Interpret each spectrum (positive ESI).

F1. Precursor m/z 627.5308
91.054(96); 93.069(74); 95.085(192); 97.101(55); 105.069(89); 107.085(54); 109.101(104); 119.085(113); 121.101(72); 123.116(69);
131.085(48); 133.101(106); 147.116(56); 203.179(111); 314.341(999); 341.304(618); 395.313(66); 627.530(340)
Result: Small ions: 147.116 C11H15+, 133.101 C10H13+, 123.116 C9H15+, 121.101 C9H13+, 119.085 C9H11+, 109.101 C8H13+, 107.085 C8H11+, 105.069 C8H9+, 97.101 C7H13+, 95.085 C7H11+, 93.069 C7H9+, 91.054 C7H7+. No formula scored well. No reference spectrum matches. Retention time: 2717 s.

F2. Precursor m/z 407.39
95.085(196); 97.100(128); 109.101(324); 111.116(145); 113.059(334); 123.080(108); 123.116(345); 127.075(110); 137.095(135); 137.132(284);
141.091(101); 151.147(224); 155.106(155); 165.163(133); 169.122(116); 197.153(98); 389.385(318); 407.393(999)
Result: Small ions: 169.122 C10H17O2+, 165.163 C12H21+, 155.106 C9H15O2+, 151.147 C11H19+, 141.091 C8H13O2+, 137.132 C10H17+, 137.095 C9H13O+, 127.075 C7H11O2+, 123.116 C9H15+, 123.080 C8H11O+, 111.116 C8H15+, 109.101 C8H13+, 97.100 C7H13+, 95.085 C7H11+. No formula scored well. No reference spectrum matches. Retention time: 2735 s.

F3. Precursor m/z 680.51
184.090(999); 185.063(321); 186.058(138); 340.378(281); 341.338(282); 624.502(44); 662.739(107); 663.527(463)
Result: Ion formula probably C36H73NO8P+. What was isolated is the M+2 isotope of that ion. Retention time: 2769 s.

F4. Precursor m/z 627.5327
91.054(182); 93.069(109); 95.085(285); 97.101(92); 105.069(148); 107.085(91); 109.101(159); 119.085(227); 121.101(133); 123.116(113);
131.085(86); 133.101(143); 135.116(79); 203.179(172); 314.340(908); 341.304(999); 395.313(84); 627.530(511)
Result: Small ions: 135.116 C10H15+, 133.101 C10H13+, 131.085 C10H11+, 123.116 C9H15+, 121.101 C9H13+, 119.085 C9H11+, 109.101 C8H13+, 107.085 C8H11+, 105.069 C8H9+, 97.101 C7H13+, 95.085 C7H11+, 93.069 C7H9+, 91.054 C7H7+. Commonly read as 91.054 (benzyl or tropylium), though other structures fit. No formula scored well. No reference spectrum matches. Retention time: 2778 s.

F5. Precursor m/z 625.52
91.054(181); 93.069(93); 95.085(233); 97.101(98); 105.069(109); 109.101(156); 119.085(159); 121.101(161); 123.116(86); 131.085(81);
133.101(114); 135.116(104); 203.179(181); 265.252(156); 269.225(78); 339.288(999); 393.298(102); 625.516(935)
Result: Small ions: 135.116 C10H15+, 133.101 C10H13+, 131.085 C10H11+, 123.116 C9H15+, 121.101 C9H13+, 119.085 C9H11+, 109.101 C8H13+, 105.069 C8H9+, 97.101 C7H13+, 95.085 C7H11+, 93.069 C7H9+, 91.054 C7H7+. Commonly read as 91.054 (benzyl or tropylium), though other structures fit. No formula scored well. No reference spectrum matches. Retention time: 2825 s.

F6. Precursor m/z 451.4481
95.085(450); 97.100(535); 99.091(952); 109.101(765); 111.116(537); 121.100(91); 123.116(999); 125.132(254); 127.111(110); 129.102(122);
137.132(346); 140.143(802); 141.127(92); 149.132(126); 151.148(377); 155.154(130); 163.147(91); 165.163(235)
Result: Small ions: 165.163 C12H21+, 163.147 C12H19+, 155.154 C9H19N2+, 151.148 C11H19+, 149.132 C11H17+, 140.143 C9H18N+, 137.132 C10H17+, 125.132 C9H17+, 123.116 C9H15+, 121.100 C9H13+, 111.116 C8H15+, 109.101 C8H13+, 99.091 C5H11N2+, 97.100 C7H13+, 95.085 C7H11+. No formula scored well. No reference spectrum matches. Retention time: 2841 s.

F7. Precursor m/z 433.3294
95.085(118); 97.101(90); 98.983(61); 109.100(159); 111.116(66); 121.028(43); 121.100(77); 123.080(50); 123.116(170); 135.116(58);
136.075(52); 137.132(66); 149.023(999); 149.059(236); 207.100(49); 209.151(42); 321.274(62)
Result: Small ions: 137.132 C10H17+, 136.075 C8H10NO+, 135.116 C10H15+, 123.116 C9H15+, 121.100 C9H13+, 111.116 C8H15+, 109.100 C8H13+, 97.101 C7H13+, 95.085 C7H11+. No formula scored well. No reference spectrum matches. Retention time: 2842 s.

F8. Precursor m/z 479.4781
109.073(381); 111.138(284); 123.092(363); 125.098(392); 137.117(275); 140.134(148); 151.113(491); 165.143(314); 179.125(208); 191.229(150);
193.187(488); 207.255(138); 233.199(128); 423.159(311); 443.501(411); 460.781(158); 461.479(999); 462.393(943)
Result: Small ions: 123.092 C7H11N2+. No formula scored well. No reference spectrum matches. Retention time: 2864 s.

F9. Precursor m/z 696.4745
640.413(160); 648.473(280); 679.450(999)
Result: No formula scored well. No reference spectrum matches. Retention time: 2887 s.

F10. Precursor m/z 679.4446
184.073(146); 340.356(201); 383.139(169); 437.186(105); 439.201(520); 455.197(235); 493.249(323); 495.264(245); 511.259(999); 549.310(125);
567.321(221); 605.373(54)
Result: No formula scored well. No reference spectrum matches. Retention time: 2918 s.

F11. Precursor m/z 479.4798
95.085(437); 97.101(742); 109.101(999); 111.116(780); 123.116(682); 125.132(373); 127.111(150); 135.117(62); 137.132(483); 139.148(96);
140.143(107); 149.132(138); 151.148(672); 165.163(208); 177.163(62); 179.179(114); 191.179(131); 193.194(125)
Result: Small ions: 165.163 C12H21+, 151.148 C11H19+, 149.132 C11H17+, 140.143 C9H18N+, 139.148 C10H19+, 137.132 C10H17+, 135.117 C10H15+, 127.111 C8H15O+, 125.132 C9H17+, 123.116 C9H15+, 111.116 C8H15+, 109.101 C8H13+, 97.101 C7H13+, 95.085 C7H11+. No formula scored well. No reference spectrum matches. Retention time: 2922 s.

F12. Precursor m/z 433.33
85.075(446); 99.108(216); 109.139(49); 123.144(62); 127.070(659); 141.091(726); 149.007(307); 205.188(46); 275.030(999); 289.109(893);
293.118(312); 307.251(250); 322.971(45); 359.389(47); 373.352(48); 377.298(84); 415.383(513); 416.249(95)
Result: Small ions: 141.091 C8H13O2+, 85.075 C4H9N2+. No formula scored well. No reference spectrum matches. Retention time: 2926 s.

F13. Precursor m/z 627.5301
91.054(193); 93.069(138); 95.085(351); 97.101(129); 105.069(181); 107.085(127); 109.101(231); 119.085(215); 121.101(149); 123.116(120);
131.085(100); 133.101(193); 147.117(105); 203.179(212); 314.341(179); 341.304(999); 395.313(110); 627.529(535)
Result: Small ions: 147.117 C11H15+, 133.101 C10H13+, 131.085 C10H11+, 123.116 C9H15+, 121.101 C9H13+, 119.085 C9H11+, 109.101 C8H13+, 107.085 C8H11+, 105.069 C8H9+, 97.101 C7H13+, 95.085 C7H11+, 93.069 C7H9+, 91.054 C7H7+. Commonly read as 91.054 (benzyl or tropylium), though other structures fit. No formula scored well. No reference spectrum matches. Retention time: 2931 s.

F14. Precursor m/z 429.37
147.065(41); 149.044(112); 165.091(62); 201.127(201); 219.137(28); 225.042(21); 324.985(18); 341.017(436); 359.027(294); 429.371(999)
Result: Likely siloxane background ion. Confidence 0.95. Retention time: 2955 s.

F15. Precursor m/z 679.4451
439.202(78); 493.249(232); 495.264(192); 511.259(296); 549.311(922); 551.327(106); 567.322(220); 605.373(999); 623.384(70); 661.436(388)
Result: No formula scored well. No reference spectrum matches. Retention time: 2983 s.

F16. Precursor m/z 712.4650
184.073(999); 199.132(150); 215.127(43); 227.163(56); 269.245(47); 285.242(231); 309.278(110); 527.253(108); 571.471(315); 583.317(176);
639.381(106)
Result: No formula scored well. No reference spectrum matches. Retention time: 2989 s.

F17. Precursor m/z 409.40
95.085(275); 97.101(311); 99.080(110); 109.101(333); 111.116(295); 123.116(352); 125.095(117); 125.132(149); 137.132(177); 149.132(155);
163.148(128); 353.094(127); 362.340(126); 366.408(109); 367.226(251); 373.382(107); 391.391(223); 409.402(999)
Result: Small ions: 163.148 C12H19+, 149.132 C11H17+, 137.132 C10H17+, 125.132 C9H17+, 123.116 C9H15+, 111.116 C8H15+, 109.101 C8H13+, 99.080 C6H11O+, 97.101 C7H13+, 95.085 C7H11+. No formula scored well. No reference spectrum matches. Retention time: 2993 s.

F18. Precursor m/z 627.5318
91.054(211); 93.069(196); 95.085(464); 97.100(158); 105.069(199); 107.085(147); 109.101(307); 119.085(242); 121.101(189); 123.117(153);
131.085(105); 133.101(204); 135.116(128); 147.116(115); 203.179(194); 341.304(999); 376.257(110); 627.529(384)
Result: Small ions: 147.116 C11H15+, 135.116 C10H15+, 133.101 C10H13+, 131.085 C10H11+, 123.117 C9H15+, 121.101 C9H13+, 119.085 C9H11+, 109.101 C8H13+, 107.085 C8H11+, 105.069 C8H9+, 97.100 C7H13+, 95.085 C7H11+, 93.069 C7H9+, 91.054 C7H7+. Commonly read as 91.054 (benzyl or tropylium), though other structures fit. No formula scored well. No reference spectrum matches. Retention time: 3001 s.

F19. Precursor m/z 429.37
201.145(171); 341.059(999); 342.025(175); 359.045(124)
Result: Likely siloxane background ion. A better scan would help confirm this. Confidence 0.93. Retention time: 3029 s.

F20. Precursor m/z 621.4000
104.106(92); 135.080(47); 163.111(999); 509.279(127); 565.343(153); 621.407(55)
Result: Small ions: 163.111 C11H15O+, 104.106 C5H14NO+. No formula scored well. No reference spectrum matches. Retention time: 3035 s.

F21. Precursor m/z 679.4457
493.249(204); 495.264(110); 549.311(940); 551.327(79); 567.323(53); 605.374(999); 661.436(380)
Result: No formula scored well. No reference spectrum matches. Retention time: 3043 s.

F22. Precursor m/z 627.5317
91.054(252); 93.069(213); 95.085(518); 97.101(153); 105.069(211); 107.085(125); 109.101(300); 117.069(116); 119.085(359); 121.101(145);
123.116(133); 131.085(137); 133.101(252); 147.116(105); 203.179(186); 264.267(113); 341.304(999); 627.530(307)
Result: Small ions: 147.116 C11H15+, 133.101 C10H13+, 131.085 C10H11+, 123.116 C9H15+, 121.101 C9H13+, 119.085 C9H11+, 117.069 C9H9+, 109.101 C8H13+, 107.085 C8H11+, 105.069 C8H9+, 97.101 C7H13+, 95.085 C7H11+, 93.069 C7H9+, 91.054 C7H7+. Commonly read as 91.054 (benzyl or tropylium), though other structures fit. No formula scored well. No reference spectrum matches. Retention time: 3070 s.

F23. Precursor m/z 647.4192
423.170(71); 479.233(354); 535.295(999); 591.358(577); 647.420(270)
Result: No formula scored well. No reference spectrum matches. Retention time: 3071 s.

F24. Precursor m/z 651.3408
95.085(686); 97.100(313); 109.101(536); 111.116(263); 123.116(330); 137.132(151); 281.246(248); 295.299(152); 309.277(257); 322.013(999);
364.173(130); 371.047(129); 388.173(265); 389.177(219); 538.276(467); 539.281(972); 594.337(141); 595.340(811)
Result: Small ions: 137.132 C10H17+, 123.116 C9H15+, 111.116 C8H15+, 109.101 C8H13+, 97.100 C7H13+, 95.085 C7H11+. No formula scored well. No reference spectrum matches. Retention time: 3072 s.

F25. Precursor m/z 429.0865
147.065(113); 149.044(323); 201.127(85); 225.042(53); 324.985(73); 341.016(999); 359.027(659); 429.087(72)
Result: Likely siloxane background ion. Confidence 0.95. Retention time: 3090 s.

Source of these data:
Sample origin: Homo sapiens
Instrument: LTQ Orbitrap Velos
Sample: extract: MPLEx chloroform phase (lipids); time: 24 h; method: lipidomics, positive mode, HSS T3 column, LTQ Orbitrap Velos; material: primary human microvascular endothelial cells; treatment: mock infection
Dataset: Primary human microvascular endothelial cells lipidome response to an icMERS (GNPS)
Keywords: omics, lipidomics, MERS-CoV
